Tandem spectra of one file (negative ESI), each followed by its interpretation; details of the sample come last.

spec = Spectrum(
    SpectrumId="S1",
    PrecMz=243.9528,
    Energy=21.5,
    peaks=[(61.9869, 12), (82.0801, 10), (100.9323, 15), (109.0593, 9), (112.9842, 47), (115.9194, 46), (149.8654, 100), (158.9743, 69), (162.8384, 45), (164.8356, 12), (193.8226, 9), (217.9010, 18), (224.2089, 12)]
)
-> Reads as inorganic or metal-containing ion. Confidence 0.80. The spectrum may be mixed. Retention 1809 s.

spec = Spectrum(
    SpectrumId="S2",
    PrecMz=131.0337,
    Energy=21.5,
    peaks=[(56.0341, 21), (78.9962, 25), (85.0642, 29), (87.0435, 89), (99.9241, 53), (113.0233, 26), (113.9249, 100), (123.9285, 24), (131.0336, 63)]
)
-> Neutral losses: H2O to 113.0233, CO2 to 87.0435. Retention 1810 s.

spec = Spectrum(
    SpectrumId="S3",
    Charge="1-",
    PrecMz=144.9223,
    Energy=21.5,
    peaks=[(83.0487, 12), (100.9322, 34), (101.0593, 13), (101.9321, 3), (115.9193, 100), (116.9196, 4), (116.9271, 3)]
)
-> Reads as inorganic or metal-containing ion. Confidence 0.80. Retention 1810 s.

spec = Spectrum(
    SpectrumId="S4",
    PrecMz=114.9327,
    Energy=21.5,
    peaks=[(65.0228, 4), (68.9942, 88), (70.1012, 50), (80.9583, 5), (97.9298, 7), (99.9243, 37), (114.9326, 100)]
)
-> Reads as inorganic or metal-containing ion. A better scan would help confirm this. Confidence 0.78. The spectrum may be mixed. Retention 1811 s.

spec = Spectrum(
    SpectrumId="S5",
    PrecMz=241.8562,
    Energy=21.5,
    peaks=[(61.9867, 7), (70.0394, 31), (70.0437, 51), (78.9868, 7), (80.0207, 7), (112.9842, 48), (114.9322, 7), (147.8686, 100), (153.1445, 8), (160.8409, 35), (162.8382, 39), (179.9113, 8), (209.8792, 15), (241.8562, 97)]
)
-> Reads as inorganic or metal-containing ion. Confidence 0.80. Retention 1811 s.

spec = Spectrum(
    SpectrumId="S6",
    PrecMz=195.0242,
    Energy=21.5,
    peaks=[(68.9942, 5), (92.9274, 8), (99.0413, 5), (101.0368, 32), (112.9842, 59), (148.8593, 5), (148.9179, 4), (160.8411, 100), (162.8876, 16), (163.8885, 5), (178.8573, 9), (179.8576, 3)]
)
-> Reads as inorganic or metal-containing ion. Confidence 0.80. The spectrum may be mixed. Retention 1811 s.

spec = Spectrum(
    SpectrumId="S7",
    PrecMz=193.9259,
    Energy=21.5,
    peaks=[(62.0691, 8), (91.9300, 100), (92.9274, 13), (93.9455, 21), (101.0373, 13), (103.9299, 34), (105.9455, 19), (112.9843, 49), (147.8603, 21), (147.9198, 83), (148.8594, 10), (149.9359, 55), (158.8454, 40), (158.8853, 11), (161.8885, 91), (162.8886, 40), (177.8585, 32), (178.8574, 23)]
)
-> Reads as inorganic or metal-containing ion. Confidence 0.80. The spectrum may be mixed. Retention 1812 s.

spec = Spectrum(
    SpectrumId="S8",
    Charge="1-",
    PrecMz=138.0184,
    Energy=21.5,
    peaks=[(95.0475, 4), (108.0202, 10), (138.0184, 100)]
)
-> Reads as inorganic or metal-containing ion. A better scan would help confirm this. Confidence 0.78. Retention 1813 s.

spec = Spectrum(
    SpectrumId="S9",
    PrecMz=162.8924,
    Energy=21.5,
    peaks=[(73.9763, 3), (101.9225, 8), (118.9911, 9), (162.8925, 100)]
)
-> Reads as inorganic or metal-containing ion. A better scan would help confirm this. Confidence 0.78. The spectrum may be mixed. Retention 1814 s.

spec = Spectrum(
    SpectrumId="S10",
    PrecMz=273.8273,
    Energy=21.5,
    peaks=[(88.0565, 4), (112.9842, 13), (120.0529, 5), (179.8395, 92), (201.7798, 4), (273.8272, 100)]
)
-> Reads as inorganic or metal-containing ion. A better scan would help confirm this. Confidence 0.78. Retention 1816 s.

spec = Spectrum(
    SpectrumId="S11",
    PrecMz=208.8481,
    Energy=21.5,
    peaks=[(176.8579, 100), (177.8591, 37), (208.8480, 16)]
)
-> Reads as inorganic or metal-containing ion. Confidence 0.80. Retention 1816 s.

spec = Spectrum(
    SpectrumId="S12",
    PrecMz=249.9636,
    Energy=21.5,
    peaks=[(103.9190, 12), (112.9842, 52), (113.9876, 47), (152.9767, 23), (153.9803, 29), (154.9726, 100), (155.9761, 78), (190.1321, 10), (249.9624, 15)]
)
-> Reads as inorganic or metal-containing ion. Confidence 0.80. Retention 1817 s.

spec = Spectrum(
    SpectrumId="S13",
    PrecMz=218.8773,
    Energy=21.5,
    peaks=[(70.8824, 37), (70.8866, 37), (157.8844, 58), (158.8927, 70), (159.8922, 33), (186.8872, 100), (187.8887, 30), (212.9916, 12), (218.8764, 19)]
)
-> Reads as inorganic or metal-containing ion. Confidence 0.80. Retention 1817 s.

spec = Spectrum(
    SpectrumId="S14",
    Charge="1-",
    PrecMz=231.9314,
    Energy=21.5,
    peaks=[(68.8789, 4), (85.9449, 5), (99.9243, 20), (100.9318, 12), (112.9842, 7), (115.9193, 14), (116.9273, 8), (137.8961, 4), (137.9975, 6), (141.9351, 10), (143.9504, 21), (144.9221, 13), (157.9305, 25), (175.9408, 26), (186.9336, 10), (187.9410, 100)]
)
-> Reads as inorganic or metal-containing ion. Confidence 0.80. Retention 1818 s.

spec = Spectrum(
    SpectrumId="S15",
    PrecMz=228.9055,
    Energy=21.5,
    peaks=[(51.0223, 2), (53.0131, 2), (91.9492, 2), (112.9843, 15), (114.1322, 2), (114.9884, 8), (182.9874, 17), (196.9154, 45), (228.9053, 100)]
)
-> Reads as inorganic or metal-containing ion. Confidence 0.80. Retention 1818 s.

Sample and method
Organism: Solanum lycopersicum
Mass spectrometer: Thermo Q Exactive Plus Orbitrap
Sample: material: roots; treatment: hypoxia (48 h waterlogging); strain: Moneymaker; extract: isopropanol/chloroform/methanol lipid extraction; method: C30 reversed phase, negative mode; chromatography: Reversed phase; Thermo Accucore C30 (150 x 2.1mm,2.6um)
Dataset: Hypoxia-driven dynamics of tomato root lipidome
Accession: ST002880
